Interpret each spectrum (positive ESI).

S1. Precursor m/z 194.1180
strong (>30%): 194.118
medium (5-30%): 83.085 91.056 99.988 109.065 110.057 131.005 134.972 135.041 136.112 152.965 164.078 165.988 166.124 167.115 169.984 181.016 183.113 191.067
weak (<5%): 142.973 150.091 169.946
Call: Ion C11H16NO2+, likely [M+H]+ of C11H15NO2; structure open. Observed at 3.1 min.

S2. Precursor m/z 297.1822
strong (>30%): 154.122 182.118 [C10H16NO2+]
medium (5-30%): 109.062 [C2H9N2O3+] 116.072 [C5H10NO2+] 120.044 [C7H6NO+] 121.103 123.125 141.058 147.028 158.078 168.100 173.128 [C8H17N2O2+] 181.111 183.080 183.133 185.135 197.019 211.074 229.051 239.239 241.117 249.077 255.212 274.139 275.063 279.246 295.169 297.184 [C15H25N2O4+ (precursor)]
Call: Best ion formula, uncertain: C15H25N2O4+. Confidence 0.59. Observed at 3.1 min.

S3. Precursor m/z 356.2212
strong (>30%): 116.070 [C5H10NO2+] 227.175 [C12H23N2O2+] 241.159 [C15H19N3+•] 250.156 [C13H20N3O2+]
medium (5-30%): 86.096 [C5H12N+] 99.041 117.069 [C9H9+] 120.080 123.121 143.094 145.049 [C6H9O4+] 159.064 199.181 [C11H23N2O+] 213.161 [C11H21N2O2+] 216.125 [C10H18NO4+] 222.132 227.103 [C10H15N2O4+] 229.157 239.138 [C12H19N2O3+] 242.163 243.181 245.193 251.159 263.170 263.242 354.182 354.220 354.696
Call: Best ion formula, uncertain: C17H30N3O5+. This scan alone may not settle the call. Confidence 0.75. Observed at 3.2 min.

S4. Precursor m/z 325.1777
strong (>30%): 164.071 [C9H10NO2+] 182.082 [C9H12NO3+]
medium (5-30%): 120.083 136.073 183.087 291.204 308.178 314.159 323.136
weak (<5%): 89.059 121.037 144.987 151.154 161.088 165.075 173.094 175.073 178.057 185.176 193.106 [C8H17O5+] 213.152 237.153 243.148 263.241 277.219 285.002 285.280 302.116
Call: Best ion formula, uncertain: C16H25N2O5+. This ion alone may not settle the call. Confidence 0.72. Observed at 3.1 min.

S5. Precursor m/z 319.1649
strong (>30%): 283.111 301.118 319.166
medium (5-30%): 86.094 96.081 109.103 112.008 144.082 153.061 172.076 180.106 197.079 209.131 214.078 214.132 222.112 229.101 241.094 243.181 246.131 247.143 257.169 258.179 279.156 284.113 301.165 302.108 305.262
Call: Best ion formula, uncertain: C17H23N2O4+. This scan alone may not settle the call. Much of the strong signal is not assigned to this ion. Observed at 3.1 min.

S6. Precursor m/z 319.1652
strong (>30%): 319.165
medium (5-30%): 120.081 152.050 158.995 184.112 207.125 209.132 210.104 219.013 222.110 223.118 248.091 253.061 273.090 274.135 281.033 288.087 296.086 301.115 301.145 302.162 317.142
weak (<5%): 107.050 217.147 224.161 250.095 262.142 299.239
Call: Best ion formula, uncertain: C17H23N2O4+. This scan alone may not settle the call. Observed at 3.1 min.

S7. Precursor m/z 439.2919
strong (>30%): 215.139 [C10H19N2O3+] 229.155 [C11H21N2O3+] 439.294 [C22H39N4O5+ (precursor)]
medium (5-30%): 86.096 106.070 120.081 [C8H10N+] 129.096 130.068 136.079 165.057 [C12H7N+•] 180.102 [C10H14NO2+] 183.152 211.146 [C11H19N2O2+] 233.106 [C13H15NO3+•] 239.083 [C14H11N2O2+] 256.111 324.225 325.217 [C20H27N3O+•] 326.209 [C16H28N3O4+] 339.225 348.280 [C21H36N2O2+•] 351.079 381.110 385.219 397.066 402.495 418.221 422.167
Call: Best ion formula, uncertain: C22H39N4O5+. Confidence 0.57. Observed at 3.0 min.
Candidates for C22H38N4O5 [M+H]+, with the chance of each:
  CC(C)CC(N)C(=O)N1CCCC1C(=O)N1CCCC1C(=O)NC(CC(C)C)C(=O)O 0.15
  none of these 0.85

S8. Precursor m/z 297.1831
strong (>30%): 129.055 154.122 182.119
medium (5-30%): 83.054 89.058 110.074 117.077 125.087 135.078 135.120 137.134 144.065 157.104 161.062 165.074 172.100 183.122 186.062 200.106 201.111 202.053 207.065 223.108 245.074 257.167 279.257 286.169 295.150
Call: Best ion formula, uncertain: C15H25N2O4+. This scan alone may not settle the call. Observed at 3.1 min.

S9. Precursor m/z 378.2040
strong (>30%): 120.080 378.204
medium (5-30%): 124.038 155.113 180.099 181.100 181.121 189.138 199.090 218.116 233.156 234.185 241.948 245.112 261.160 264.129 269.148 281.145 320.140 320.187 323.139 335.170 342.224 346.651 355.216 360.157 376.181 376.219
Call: Formula: undetermined. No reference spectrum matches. Observed at 3.2 min.

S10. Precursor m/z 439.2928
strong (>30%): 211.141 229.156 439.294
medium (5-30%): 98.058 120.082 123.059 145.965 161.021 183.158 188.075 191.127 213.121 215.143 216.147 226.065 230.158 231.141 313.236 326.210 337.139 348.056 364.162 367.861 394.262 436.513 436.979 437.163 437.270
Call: Best ion formula, uncertain: C22H39N4O5+. Observed at 3.1 min.

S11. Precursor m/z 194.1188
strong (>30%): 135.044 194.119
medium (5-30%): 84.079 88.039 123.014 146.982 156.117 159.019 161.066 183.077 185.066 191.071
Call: Best ion formula, uncertain: C11H16NO2+. Observed at 3.1 min.

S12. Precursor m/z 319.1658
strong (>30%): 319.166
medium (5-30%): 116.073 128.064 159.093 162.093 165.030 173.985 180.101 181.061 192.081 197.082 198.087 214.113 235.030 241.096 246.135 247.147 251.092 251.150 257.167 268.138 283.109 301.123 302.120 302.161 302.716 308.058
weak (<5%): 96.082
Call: Best ion formula, uncertain: C17H23N2O4+. This scan alone may not settle the call. Observed at 3.1 min.

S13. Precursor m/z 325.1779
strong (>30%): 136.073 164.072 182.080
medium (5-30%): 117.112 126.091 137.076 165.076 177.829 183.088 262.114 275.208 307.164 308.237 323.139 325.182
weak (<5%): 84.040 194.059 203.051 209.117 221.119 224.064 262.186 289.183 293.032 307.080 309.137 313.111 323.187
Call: Best ion formula, uncertain: C16H25N2O5+. This scan alone may not settle the call. Observed at 3.2 min.

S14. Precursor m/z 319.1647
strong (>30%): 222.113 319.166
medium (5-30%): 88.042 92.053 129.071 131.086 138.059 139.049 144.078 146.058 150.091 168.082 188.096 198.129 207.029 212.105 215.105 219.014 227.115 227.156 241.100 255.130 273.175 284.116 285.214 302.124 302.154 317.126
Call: Best ion formula, uncertain: C17H23N2O4+. This scan alone may not settle the call. Observed at 3.1 min.

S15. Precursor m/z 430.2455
strong (>30%): 216.124 [C10H18NO4+] 430.244 [C21H36NO8+ (precursor)]
medium (5-30%): 86.094 123.119 159.065 [C7H11O4+]
weak (<5%): 115.042 [C8H5N+•] 116.070 [C5H10NO2+] 128.107 [C7H14NO+] 162.063 179.118 206.983 217.131 231.174 [C16H23O+] 242.142 245.130 273.131 303.173 308.165 313.191 329.210 343.199 359.188 [C21H27O5+ (H9NO3 lost)] 388.699 394.201 410.108 427.738 428.208 428.288
Call: Tentatively COC(=O)CCC(=O)OCCN1C(C)(C)CC(OC(=O)CCC(=O)OC)CC1(C)C (C21H35NO8, [M+H]+). Likely class: Carboxylic acids and derivatives. This scan alone may not settle the call. Confidence 0.61. Observed at 3.1 min.
Candidates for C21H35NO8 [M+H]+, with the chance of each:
  COC(=O)CCC(=O)OCCN1C(C)(C)CC(OC(=O)CCC(=O)OC)CC1(C)C 0.61
  none of these 0.39

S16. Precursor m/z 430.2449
strong (>30%): 216.124 [C10H18NO4+] 430.243 [C21H36NO8+ (precursor)]
medium (5-30%): 120.082 [C8H10N+] 123.117 [C9H15+] 159.067 217.126 242.137
weak (<5%): 84.080 102.098 115.037 159.121 179.056 197.008 213.119 218.128 229.081 237.137 274.111 276.072 [C10H14NO8+] 284.107 294.186 296.101 300.210 303.149 320.111 331.224 340.724 387.237
Call: Tentatively COC(=O)CCC(=O)OCCN1C(C)(C)CC(OC(=O)CCC(=O)OC)CC1(C)C (C21H35NO8, [M+H]+). This scan alone may not settle the call. Confidence 0.61. Observed at 3.1 min.
Candidates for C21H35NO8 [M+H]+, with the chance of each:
  COC(=O)CCC(=O)OCCN1C(C)(C)CC(OC(=O)CCC(=O)OC)CC1(C)C 0.61
  none of these 0.39

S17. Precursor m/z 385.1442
strong (>30%): 116.071 [C5H10NO2+] 180.103 [C10H14NO2+] 303.172 [C17H23N2O3+ (H2O3S lost)]
medium (5-30%): 82.034 124.076 [C7H10NO+] 126.049 132.102 [C6H14NO2+] 135.046 138.091 [C8H12NO+] 156.932 159.092 [C10H11N2+] 181.106 201.124 [C9H17N2O3+] 202.109 245.123 260.047 261.135 [C12H21O6+] 273.127 [C12H21N2O3S+] 283.165 [C14H23N2O4+] 304.179 [C17H24N2O3+•] 367.243 369.256 370.231
weak (<5%): 188.984 248.059 [C9H14NO5S+] 250.090 [C13H16NO2S+] 277.118 [C14H17N2O4+] 361.658
Call: Best ion formula, uncertain: C17H25N2O6S+. This scan alone may not settle the call. Confidence 0.63. Observed at 3.2 min.

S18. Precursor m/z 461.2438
strong (>30%): 229.156 [C11H21N2O3+]
medium (5-30%): 86.095 116.071 [C5H10NO2+] 157.097 [C7H13N2O2+] 205.103 215.137 230.165 [C14H20N3+] 278.127 281.194 [C17H29OS+] 322.142 [C12H24N3O5S+] 378.185 [C19H28N3O3S+ (CH9NO3 lost)] 415.144 444.210 451.176 459.157 459.243 461.245 [C20H37N4O6S+ (precursor)]
weak (<5%): 87.053 131.089 [C7H15S+] 201.125 263.143 304.103 317.155 [C14H25N2O4S+] 330.144 339.228 [C18H31N2O4+] 360.204 372.172 459.343
Call: Ion C20H37N4O6S+, likely [M+H]+ of C20H36N4O6S; structure open. This scan alone may not settle the call. Confidence 0.91. Observed at 3.1 min.
Candidates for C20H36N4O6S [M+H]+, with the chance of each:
  CCC(C)C(NC(=O)C1CCCN1C(=O)C(CCSC)NC(=O)C(N)C(C)O)C(=O)O (in silico) 0.11
  CSCCC(NC(=O)C(N)C(C)O)C(=O)N1CCCC1C(=O)NC(CC(C)C)C(=O)O (in silico) 0.05
  none of these 0.84

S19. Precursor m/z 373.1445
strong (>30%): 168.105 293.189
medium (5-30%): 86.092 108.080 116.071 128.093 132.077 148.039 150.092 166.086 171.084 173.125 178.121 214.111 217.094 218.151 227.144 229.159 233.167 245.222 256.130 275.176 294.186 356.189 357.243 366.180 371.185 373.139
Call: Small ions: 150.092 C9H12NO+, 116.071 C5H10NO2+. Formula: undetermined. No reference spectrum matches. Observed at 3.2 min.

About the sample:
Source: Mus musculus
Instrument: maXis
Preparation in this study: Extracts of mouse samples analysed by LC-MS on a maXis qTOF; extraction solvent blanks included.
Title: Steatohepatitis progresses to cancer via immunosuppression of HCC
